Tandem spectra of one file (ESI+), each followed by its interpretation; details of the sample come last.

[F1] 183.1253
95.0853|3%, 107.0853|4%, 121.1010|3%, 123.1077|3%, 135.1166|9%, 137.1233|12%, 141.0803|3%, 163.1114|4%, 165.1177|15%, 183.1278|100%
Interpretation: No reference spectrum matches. Formula: undetermined. Low-mass fragments fit 135.1166 C10H15+, 121.1010 C9H13+, 107.0853 C8H11+. Retention time: 489 s.

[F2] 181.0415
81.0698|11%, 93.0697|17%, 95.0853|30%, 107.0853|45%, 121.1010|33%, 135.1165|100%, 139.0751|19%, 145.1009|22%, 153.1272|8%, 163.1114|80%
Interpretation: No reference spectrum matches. Formula: undetermined. Low-mass fragments fit 93.0697 C7H9+, 81.0698 C6H9+. Retention time: 490 s.

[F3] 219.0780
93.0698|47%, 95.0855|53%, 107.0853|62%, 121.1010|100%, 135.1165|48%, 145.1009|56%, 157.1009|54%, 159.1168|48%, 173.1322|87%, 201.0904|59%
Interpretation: Ion formula probably C11H16KO2+. This ion alone may not settle the call. Confidence 0.62. Retention time: 490 s.
Peaks:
- 93.0698 = C7H9+
- 95.0855 = C7H11+
- 107.0853 = C8H11+
- 121.1010 = C9H13+ loss of C2H3KO2
- 135.1165 = C10H15+ loss of CHKO2
- 145.1009 = C11H13+ loss of H3KO2

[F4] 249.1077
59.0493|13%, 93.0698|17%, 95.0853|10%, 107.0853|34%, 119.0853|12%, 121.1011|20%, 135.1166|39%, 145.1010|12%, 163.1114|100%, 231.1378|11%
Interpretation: Ion formula probably C9H17N2O6+. The call may need more than this one scan. Retention time: 491 s.

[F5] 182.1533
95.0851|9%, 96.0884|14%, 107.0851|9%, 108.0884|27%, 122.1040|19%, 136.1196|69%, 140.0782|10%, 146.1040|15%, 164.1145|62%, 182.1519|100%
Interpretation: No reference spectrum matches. Formula: undetermined. Low-mass fragments fit 107.0851 C8H11+, 95.0851 C7H11+. Retention time: 494 s.

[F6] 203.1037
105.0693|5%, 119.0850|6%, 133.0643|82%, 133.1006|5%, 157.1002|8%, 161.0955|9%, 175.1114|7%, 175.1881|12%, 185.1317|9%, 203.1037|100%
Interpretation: Ion formula probably C11H16NaO2+. The call may need more than this one scan. Confidence 0.76. Retention time: 495 s.
Peaks:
- 105.0693 = C8H9+ loss of C3H7NaO2
- 119.0850 = C9H11+ loss of C2H5NaO2
- 133.0643 = C9H9O+ loss of C2H7NaO
- 133.1006 = C10H13+ loss of CH3NaO2
- 161.0955 = C11H13O+ loss of H3NaO
- 203.1037 = precursor

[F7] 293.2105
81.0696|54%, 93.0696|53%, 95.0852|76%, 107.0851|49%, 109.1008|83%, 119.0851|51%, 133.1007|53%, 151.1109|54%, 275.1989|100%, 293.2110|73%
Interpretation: Ion formula C18H29O3+; adduct and structure open. Confidence 1.00. Retention time: 503 s.
Peaks:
- 81.0696 = C6H9+
- 93.0696 = C7H9+
- 95.0852 = C7H11+
- 107.0851 = C8H11+
- 109.1008 = C8H13+
- 119.0851 = C9H11+
- 133.1007 = C10H13+
- 151.1109 = C10H15O+
- 293.2110 = precursor

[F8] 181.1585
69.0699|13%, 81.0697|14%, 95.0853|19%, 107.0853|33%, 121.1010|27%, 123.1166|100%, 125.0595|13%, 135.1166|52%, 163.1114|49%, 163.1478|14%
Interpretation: C12H21O+; most likely C12H20O as [M+H]+. No structure assigned. Confidence 0.74. Retention time: 513 s.
Peaks:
- 69.0699 = C5H9+
- 81.0697 = C6H9+
- 95.0853 = C7H11+ loss of C5H10O
- 107.0853 = C8H11+ loss of C4H10O
- 121.1010 = C9H13+ loss of C3H8O
- 123.1166 = C9H15+ loss of C3H6O
- 135.1166 = C10H15+ loss of C2H6O
- 163.1478 = C12H19+ loss of H2O

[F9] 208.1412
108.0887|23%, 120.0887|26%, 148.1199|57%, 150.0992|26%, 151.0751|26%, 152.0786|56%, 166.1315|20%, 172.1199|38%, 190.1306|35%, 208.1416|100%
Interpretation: Ion formula C13H19O2+; adduct and structure open. The selected precursor is its M+1 isotope peak. Retention time: 514 s.

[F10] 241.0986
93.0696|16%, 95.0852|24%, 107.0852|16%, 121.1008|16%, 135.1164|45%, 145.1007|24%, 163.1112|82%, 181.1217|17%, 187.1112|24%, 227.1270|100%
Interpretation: Ion formula C13H18ClO2+; adduct and structure open. This scan alone may not settle the call. Confidence 0.97. Retention time: 524 s.
Peaks:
- 93.0696 = C7H9+
- 95.0852 = C7H11+
- 107.0852 = C8H11+
- 121.1008 = C9H13+
- 135.1164 = C10H15+
- 145.1007 = C11H13+ loss of C2H5ClO2
- 163.1112 = C11H15O+ loss of C2H3ClO
- 181.1217 = C11H17O2+ loss of C2HCl
- 187.1112 = C13H15O+ loss of H3ClO

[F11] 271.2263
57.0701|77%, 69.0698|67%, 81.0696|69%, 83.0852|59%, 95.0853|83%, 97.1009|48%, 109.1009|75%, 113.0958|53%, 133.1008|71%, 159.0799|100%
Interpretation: Ion formula C16H31O3+; adduct and structure open. Confidence 1.00. Retention time: 541 s.
Peaks:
- 57.0701 = C4H9+
- 69.0698 = C5H9+
- 81.0696 = C6H9+
- 83.0852 = C6H11+
- 95.0853 = C7H11+
- 97.1009 = C7H13+
- 109.1009 = C8H13+
- 113.0958 = C7H13O+
- 133.1008 = C10H13+

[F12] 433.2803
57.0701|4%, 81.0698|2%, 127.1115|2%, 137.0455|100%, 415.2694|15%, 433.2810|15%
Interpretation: Ion formula probably C23H37N4O4+. Confidence 0.61. Retention time: 543 s.
Peaks:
- 137.0455 = C5H5N4O+
- 415.2694 = C23H35N4O3+ loss of H2O
- 433.2810 = precursor

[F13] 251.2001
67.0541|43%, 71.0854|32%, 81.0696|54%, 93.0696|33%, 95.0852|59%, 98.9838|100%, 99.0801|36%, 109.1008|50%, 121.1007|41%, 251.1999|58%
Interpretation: Ion formula C16H27O2+; adduct and structure open. Likely class: Fatty Acyls. Confidence 1.00. Retention time: 550 s.
Peaks:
- 67.0541 = C5H7+
- 71.0854 = C5H11+
- 81.0696 = C6H9+
- 93.0696 = C7H9+
- 95.0852 = C7H11+
- 99.0801 = C6H11O+
- 109.1008 = C8H13+
- 121.1007 = C9H13+
- 251.1999 = precursor

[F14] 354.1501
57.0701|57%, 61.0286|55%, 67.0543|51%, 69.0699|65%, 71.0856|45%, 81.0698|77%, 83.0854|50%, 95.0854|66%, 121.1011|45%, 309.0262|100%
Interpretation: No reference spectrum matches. Formula: undetermined. Low-mass fragments fit 121.1011 C9H13+, 95.0854 C7H11+, 83.0854 C6H11+, 81.0698 C6H9+, 71.0856 C5H11+, 69.0699 C5H9+, 67.0543 C5H7+, 61.0286 C2H5O2+, 57.0701 C4H9+. Retention time: 560 s.

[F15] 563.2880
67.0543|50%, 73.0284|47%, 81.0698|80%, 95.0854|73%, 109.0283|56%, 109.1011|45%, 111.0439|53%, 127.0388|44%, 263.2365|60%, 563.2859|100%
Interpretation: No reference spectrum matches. Tentative formulas, best first: C27H47O10S+, score 0.74. If C27H47O10S+: fragments: 263.2365 C18H31O+, 127.0388 C6H7O3+, 111.0439 C6H7O2+, 109.1011 C8H13+, 109.0283 C6H5O2+, 95.0854 C7H11+, 81.0698 C6H9+, 73.0284 C3H5O2+, 67.0543 C5H7+. Retention time: 578 s.

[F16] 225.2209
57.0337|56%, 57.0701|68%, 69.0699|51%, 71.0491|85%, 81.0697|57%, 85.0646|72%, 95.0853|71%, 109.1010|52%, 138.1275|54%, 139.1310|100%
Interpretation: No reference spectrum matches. Formula: undetermined. Low-mass fragments fit 109.1010 C8H13+, 95.0853 C7H11+, 85.0646 C5H9O+, 81.0697 C6H9+, 71.0491 C4H7O+, 69.0699 C5H9+, 57.0701 C4H9+, 57.0337 C3H5O+. Retention time: 616 s.

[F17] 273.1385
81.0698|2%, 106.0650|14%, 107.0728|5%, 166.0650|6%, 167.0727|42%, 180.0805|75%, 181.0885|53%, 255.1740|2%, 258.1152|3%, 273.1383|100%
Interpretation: Ion formula probably C19H17N2+. Confidence 0.66. Retention time: 626 s.
Peaks:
- 106.0650 = C7H8N+
- 166.0650 = C12H8N+
- 167.0727 = C12H9N+•
- 180.0805 = C13H10N+ loss of C6H7N
- 181.0885 = C13H11N+•
- 273.1383 = precursor
Candidates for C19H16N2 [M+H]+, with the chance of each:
- 0.44 N-methyl-N-phenylcarbazol-9-amine, CN(c1ccccc1)n1c2ccccc2c2ccccc21
- 0.56 other

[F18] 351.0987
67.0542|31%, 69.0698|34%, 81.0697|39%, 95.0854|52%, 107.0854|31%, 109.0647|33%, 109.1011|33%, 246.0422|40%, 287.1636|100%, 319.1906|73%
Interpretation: C19H20KO4+; most likely C19H20O4 as [M+K]+. No structure assigned. Confidence 0.74. Retention time: 633 s.
Peaks:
- 67.0542 = C5H7+
- 69.0698 = C5H9+
- 81.0697 = C6H9+
- 95.0854 = C7H11+
- 107.0854 = C8H11+
- 109.0647 = C7H9O+
- 109.1011 = C8H13+

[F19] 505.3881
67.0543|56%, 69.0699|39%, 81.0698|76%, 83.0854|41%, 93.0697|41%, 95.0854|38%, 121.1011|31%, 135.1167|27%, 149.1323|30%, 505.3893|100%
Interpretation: Ion formula probably C31H53O5+. Retention time: 657 s.
Peaks:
- 67.0543 = C5H7+
- 69.0699 = C5H9+
- 81.0698 = C6H9+
- 83.0854 = C6H11+
- 93.0697 = C7H9+
- 95.0854 = C7H11+
- 121.1011 = C9H13+
- 135.1167 = C10H15+
- 149.1323 = C11H17+
- 505.3893 = precursor

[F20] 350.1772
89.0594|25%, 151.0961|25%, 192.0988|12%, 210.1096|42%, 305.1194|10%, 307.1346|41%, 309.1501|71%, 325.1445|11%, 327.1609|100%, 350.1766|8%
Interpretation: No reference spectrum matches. Formula: undetermined. Neutral losses: C2H7N to 305.1194. Low-mass fragments fit 151.0961 C6H15O4+, 89.0594 C4H9O2+. Possible markers: 89.0594 (polyethylene glycol unit). Retention time: 685 s.

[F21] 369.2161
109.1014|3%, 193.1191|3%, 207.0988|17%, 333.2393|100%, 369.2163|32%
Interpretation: C19H35ClNaO3+; most likely C19H35ClO3 as [M+Na]+. No structure assigned. Confidence 0.88. Retention time: 693 s.
Peaks:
- 207.0988 = C10H16NaO3+
- 333.2393 = C19H34NaO3+ loss of HCl
- 369.2163 = precursor

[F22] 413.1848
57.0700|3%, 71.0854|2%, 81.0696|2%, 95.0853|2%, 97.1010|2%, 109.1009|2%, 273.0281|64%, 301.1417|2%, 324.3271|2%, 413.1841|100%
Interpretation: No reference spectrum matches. Tentative formulas, best first: C26H25N2O3+, score 0.27; C18H29N4O5S+, score 0.26. Retention time: 694 s.

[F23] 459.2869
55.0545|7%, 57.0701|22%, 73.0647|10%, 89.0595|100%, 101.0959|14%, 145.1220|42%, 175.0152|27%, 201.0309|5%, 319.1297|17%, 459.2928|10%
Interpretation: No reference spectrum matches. Tentative formulas, best first: C24H44O6P+, score 0.67. If right, neutral C24H43O6P, [M+H]+. If C24H44O6P+: assigned ions: 319.1297 C14H24O6P+, 201.0309 C8H10O4P+, 175.0152 C6H8O4P+, 145.1220 C8H17O2+, 101.0959 C6H13O+, 73.0647 C4H9O+, 57.0701 C4H9+, 55.0545 C4H7+. Retention time: 696 s.

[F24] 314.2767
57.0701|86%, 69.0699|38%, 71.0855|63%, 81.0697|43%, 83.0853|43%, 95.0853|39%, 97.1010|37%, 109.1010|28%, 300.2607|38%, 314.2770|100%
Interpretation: C19H37O3+; most likely C19H36O3 as [M+H]+. No structure assigned. Likely class: Fatty Acyls. The selected precursor is its M+1 isotope peak. Confidence 0.91. Retention time: 700 s.

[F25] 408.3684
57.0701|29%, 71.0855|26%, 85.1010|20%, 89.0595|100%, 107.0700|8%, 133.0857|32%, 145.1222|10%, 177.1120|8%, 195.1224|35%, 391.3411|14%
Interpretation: Tentatively 2-[2-[2-(2-tetradecoxyethoxy)ethoxy]ethoxy]ethanol, CCCCCCCCCCCCCCOCCOCCOCCOCCO or a related isomer (C22H46O5, [M+NH4]+). Likely class: Organooxygen compounds. Confidence 0.68. Retention time: 709 s.
Peaks:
- 57.0701 = C4H9+
- 71.0855 = C5H11+
- 85.1010 = C6H13+
- 107.0700 = C4H11O3+
- 145.1222 = C8H17O2+
- 195.1224 = C8H19O5+
- 391.3411 = C22H47O5+ loss of NH3
Candidates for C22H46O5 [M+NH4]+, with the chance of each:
- 0.68 2-[2-[2-(2-tetradecoxyethoxy)ethoxy]ethoxy]ethanol, CCCCCCCCCCCCCCOCCOCCOCCOCCO
- 0.32 other

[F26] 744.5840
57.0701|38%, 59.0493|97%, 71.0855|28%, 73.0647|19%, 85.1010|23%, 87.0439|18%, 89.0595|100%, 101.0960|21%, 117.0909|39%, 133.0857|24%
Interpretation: C38H82NO12+; most likely C38H78O12 as [M+NH4]+. No structure assigned. Likely class: Organooxygen compounds. Confidence 0.83. Retention time: 726 s.
Peaks:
- 57.0701 = C4H9+
- 59.0493 = C3H7O+
- 71.0855 = C5H11+
- 73.0647 = C4H9O+
- 85.1010 = C6H13+
- 87.0439 = C4H7O2+
- 89.0595 = C4H9O2+
- 101.0960 = C6H13O+
- 117.0909 = C6H13O2+
- 133.0857 = C6H13O3+
Candidates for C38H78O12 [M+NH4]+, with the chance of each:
- 0.50 CCCCCCCCCCCCCCCCOCCOCCOCCOCCOCCOCCOCCOCCOCCOCCOCCO
- 0.50 other

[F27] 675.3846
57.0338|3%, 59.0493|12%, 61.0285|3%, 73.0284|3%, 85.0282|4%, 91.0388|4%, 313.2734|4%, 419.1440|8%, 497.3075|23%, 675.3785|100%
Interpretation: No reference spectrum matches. Formula: undetermined. Low-mass fragments fit 91.0388 C3H7O3+, 85.0282 C4H5O2+, 73.0284 C3H5O2+, 61.0285 C2H5O2+, 59.0493 C3H7O+, 57.0338 C3H5O+. Retention time: 728 s.

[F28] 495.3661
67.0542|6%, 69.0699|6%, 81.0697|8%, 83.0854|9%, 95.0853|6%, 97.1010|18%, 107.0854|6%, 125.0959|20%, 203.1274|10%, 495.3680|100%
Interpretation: Ion formula probably C29H51O6+. Confidence 0.62. Retention time: 729 s.
Peaks:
- 67.0542 = C5H7+
- 69.0699 = C5H9+
- 81.0697 = C6H9+
- 83.0854 = C6H11+
- 95.0853 = C7H11+
- 97.1010 = C7H13+
- 107.0854 = C8H11+
- 125.0959 = C8H13O+
- 203.1274 = C10H19O4+
- 495.3680 = precursor

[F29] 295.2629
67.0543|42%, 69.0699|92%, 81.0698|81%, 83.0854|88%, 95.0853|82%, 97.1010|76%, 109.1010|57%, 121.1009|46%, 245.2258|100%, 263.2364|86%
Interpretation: A weak lead: FA 18:1;O methyl ester, C19H36O3, [M+H-H2O]+. Confidence 0.66. Retention time: 751 s.
Peaks:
- 67.0543 = C5H7+
- 69.0699 = C5H9+
- 81.0698 = C6H9+
- 83.0854 = C6H11+
- 95.0853 = C7H11+
- 97.1010 = C7H13+
- 109.1010 = C8H13+
- 121.1009 = C9H13+
- 245.2258 = C18H29+ loss of CH6O2
- 263.2364 = C18H31O+ loss of CH4O

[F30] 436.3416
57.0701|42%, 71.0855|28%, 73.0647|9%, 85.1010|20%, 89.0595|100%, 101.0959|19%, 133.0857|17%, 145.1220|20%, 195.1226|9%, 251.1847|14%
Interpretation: Ion formula probably C26H46NO4+. Confidence 0.78. Retention time: 757 s.
Peaks:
- 57.0701 = C4H9+
- 71.0855 = C5H11+
- 73.0647 = C4H9O+
- 85.1010 = C6H13+
- 101.0959 = C6H13O+
- 145.1220 = C8H17O2+

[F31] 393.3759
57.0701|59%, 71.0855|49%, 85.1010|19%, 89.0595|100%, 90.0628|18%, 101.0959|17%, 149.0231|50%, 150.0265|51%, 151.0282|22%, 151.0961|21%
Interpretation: C22H50NO4+; most likely C22H46O4 as [M+NH4]+. No structure assigned. The selected precursor is its M+1 isotope peak. Confidence 0.89. Retention time: 761 s.

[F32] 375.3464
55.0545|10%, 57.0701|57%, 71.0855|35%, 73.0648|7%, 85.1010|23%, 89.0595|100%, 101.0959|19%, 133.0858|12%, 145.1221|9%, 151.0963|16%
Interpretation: Tentatively 1-[2-[2-(2-butoxyethoxy)ethoxy]ethoxy]dodecane, CCCCCCCCCCCCOCCOCCOCCOCCCC or a related isomer (C22H46O4, [M+H]+). Likely class: Organooxygen compounds. Confidence 0.63. Retention time: 762 s.
Peaks:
- 55.0545 = C4H7+
- 57.0701 = C4H9+
- 71.0855 = C5H11+
- 73.0648 = C4H9O+
- 85.1010 = C6H13+
- 101.0959 = C6H13O+
- 145.1221 = C8H17O2+
- 151.0963 = C6H15O4+
Candidates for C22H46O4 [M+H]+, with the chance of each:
- 0.63 1-[2-[2-(2-butoxyethoxy)ethoxy]ethoxy]dodecane, CCCCCCCCCCCCOCCOCCOCCOCCCC
- 0.09 2-[2-(2-hexadecoxyethoxy)ethoxy]ethanol, CCCCCCCCCCCCCCCCOCCOCCOCCO
- 0.28 other

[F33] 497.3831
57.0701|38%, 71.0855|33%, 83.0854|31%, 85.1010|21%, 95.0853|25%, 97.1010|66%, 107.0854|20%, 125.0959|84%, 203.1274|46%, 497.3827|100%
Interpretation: Ion formula probably C29H53O6+. Confidence 0.80. Retention time: 766 s.
Peaks:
- 57.0701 = C4H9+
- 71.0855 = C5H11+
- 83.0854 = C6H11+
- 85.1010 = C6H13+
- 95.0853 = C7H11+
- 97.1010 = C7H13+
- 107.0854 = C8H11+
- 125.0959 = C8H13O+
- 203.1274 = C10H19O4+
- 497.3827 = precursor

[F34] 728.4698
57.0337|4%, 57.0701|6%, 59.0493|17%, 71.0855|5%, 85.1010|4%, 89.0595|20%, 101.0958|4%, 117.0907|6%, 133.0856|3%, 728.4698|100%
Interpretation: Likely the lipid HexCer 31:1;O4 (C37H71NO10, [M+K]+). This ion alone may not settle the call. Confidence 0.71. Retention time: 783 s.
Peaks:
- 57.0337 = C3H5O+
- 57.0701 = C4H9+
- 59.0493 = C3H7O+
- 71.0855 = C5H11+
- 85.1010 = C6H13+
- 101.0958 = C6H13O+
- 117.0907 = C6H13O2+
- 728.4698 = precursor

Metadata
Source given for the study: environmental samples
Preparation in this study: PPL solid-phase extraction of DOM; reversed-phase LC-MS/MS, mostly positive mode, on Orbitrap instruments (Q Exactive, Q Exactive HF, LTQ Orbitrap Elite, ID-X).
Sample metadata: extract: PPL solid-phase extraction; material: algae extract; method: laboratory 16
Project: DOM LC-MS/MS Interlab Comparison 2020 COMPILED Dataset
